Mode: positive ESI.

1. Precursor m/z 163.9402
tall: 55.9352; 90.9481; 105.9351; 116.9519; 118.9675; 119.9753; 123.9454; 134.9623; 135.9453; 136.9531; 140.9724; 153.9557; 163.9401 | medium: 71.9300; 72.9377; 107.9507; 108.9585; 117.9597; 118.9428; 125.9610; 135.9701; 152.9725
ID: Reads as inorganic or metal-containing ion. Estimated probability 0.80. Retention 0.4 min.

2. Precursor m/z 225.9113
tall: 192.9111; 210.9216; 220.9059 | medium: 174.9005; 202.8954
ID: Reads as inorganic or metal-containing ion. Estimated probability 0.80. Retention 0.5 min.

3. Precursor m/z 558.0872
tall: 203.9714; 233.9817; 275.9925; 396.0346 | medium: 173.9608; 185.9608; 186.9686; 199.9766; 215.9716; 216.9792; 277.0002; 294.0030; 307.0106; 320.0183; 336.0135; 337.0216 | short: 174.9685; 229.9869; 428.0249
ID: Mass differences fit C6H10O5 to 396.0346, C12H20O10 to 233.9817. Retention 0.6 min.

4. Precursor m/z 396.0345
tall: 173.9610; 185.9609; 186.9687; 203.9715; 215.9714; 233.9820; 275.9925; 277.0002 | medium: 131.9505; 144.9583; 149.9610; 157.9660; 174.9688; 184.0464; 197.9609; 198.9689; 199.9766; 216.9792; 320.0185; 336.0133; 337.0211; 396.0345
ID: Reads as inorganic or metal-containing ion. Estimated probability 0.80. Retention 0.6 min.

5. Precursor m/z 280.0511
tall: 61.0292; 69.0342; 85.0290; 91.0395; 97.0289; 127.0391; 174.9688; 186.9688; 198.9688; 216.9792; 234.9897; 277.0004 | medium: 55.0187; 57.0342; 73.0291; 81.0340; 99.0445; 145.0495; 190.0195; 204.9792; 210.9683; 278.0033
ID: Unknown. Retention 0.6 min.

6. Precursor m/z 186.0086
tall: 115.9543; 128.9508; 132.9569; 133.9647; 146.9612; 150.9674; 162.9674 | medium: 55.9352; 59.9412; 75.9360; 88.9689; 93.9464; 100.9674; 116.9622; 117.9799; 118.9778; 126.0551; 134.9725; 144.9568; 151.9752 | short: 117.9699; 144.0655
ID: Reads as inorganic or metal-containing ion. Estimated probability 0.80. Retention 0.7 min.

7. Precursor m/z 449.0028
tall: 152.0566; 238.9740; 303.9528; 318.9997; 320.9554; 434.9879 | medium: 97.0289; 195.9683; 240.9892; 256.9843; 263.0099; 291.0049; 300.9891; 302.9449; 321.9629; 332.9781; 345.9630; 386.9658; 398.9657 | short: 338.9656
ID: Reads as inorganic or metal-containing ion. Estimated probability 0.65. Retention 0.7 min.

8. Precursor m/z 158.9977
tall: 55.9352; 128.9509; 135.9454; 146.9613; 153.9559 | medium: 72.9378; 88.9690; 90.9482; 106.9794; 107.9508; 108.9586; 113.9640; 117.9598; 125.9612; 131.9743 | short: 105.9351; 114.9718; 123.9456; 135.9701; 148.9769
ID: Reads as inorganic or metal-containing ion. Estimated probability 0.80. Retention 0.8 min.

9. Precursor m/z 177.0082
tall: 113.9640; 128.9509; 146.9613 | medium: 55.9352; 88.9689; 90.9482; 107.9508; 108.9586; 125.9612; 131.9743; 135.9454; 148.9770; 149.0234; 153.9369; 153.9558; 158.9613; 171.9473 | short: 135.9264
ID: Reads as inorganic or metal-containing ion. Estimated probability 0.80. Retention 0.8 min.

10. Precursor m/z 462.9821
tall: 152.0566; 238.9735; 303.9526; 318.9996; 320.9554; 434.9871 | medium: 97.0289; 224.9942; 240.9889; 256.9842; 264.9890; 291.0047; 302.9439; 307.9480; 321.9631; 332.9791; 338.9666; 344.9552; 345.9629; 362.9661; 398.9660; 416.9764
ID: Reads as inorganic or metal-containing ion. Estimated probability 0.80. Retention 0.8 min.

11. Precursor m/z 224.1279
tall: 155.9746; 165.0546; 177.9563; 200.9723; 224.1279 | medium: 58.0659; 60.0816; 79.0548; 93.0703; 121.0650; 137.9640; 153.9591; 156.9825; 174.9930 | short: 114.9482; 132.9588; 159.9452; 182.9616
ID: Ion formula probably C12H18NO3+. Much of the strong signal is not assigned to this ion. Retention 0.9 min.

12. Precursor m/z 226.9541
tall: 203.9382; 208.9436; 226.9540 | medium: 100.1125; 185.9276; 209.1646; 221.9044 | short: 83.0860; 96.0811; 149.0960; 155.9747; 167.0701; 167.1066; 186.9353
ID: Reads as inorganic or metal-containing ion. Estimated probability 0.80. Retention 1.0 min.

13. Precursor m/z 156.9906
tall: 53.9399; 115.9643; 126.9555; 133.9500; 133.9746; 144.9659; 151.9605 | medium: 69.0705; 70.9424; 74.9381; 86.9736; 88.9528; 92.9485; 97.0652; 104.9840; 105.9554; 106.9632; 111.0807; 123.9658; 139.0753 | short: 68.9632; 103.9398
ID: Reads as inorganic or metal-containing ion. Estimated probability 0.80. Retention 1.0 min.

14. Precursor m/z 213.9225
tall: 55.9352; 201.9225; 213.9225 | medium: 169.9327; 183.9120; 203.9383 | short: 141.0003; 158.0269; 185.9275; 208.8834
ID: Reads as inorganic or metal-containing ion. Estimated probability 0.80. Retention 1.5 min.

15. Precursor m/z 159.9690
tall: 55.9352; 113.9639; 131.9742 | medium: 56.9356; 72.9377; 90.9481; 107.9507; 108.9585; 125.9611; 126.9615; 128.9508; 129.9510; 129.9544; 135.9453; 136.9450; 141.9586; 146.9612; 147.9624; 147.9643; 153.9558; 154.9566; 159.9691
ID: Reads as inorganic or metal-containing ion. Estimated probability 0.80. Retention 1.6 min.

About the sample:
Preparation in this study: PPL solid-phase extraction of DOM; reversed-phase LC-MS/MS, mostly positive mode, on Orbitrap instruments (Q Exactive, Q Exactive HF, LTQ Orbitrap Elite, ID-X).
Run type: pooled QC
Method: laboratory 9
Study: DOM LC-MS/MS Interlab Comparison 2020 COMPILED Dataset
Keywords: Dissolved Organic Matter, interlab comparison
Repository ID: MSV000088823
